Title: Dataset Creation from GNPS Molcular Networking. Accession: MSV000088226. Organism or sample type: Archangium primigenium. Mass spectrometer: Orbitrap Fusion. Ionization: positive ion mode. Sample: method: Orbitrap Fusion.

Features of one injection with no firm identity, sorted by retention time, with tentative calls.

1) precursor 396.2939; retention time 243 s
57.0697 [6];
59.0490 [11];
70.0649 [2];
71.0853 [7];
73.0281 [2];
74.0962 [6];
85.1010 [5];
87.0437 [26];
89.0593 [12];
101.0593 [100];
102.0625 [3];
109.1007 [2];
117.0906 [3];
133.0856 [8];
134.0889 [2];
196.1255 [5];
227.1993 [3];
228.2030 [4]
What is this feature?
C19H42NO7+; most likely C19H38O7 as [M+NH4]+. No structure assigned. Confidence 0.84.
Fragment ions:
- 133.0856 C6H13O3+
- 101.0593 C5H9O2+
- 89.0593 C4H9O2+
- 87.0437 C4H7O2+
- 85.1010 C6H13+
- 71.0853 C5H11+
- 59.0490 C3H7O+
- 57.0697 C4H9+

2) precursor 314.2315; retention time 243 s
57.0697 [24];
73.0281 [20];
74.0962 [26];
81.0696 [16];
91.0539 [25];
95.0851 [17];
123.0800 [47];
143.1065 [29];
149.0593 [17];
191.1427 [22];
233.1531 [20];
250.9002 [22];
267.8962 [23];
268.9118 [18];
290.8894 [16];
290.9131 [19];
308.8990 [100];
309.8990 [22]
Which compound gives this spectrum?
Composition C17H32NO4+; not identified further. Confidence 0.91.
Fragment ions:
- 233.1531 C15H21O2+
- 149.0593 C9H9O2+
- 143.1065 C8H15O2+
- 123.0800 C8H11O+
- 95.0851 C7H11+
- 91.0539 C7H7+
- 81.0696 C6H9+
- 73.0281 C3H5O2+
- 57.0697 C4H9+

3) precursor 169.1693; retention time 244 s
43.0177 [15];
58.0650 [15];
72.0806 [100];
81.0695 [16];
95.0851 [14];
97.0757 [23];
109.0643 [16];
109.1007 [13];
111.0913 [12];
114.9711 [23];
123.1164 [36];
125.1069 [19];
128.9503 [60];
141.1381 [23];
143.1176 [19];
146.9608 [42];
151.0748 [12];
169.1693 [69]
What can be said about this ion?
C10H21N2+; most likely C10H20N2 as [M+H]+. No structure assigned. Confidence 0.77.
Fragment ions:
- 169.1693 C10H21N2+ (precursor)
- 141.1381 C8H17N2+
- 125.1069 C7H13N2+
- 123.1164 C9H15+
- 111.0913 C6H11N2+
- 109.1007 C8H13+
- 97.0757 C5H9N2+
- 95.0851 C7H11+
- 81.0695 C6H9+
- 72.0806 C4H10N+
- 58.0650 C3H8N+
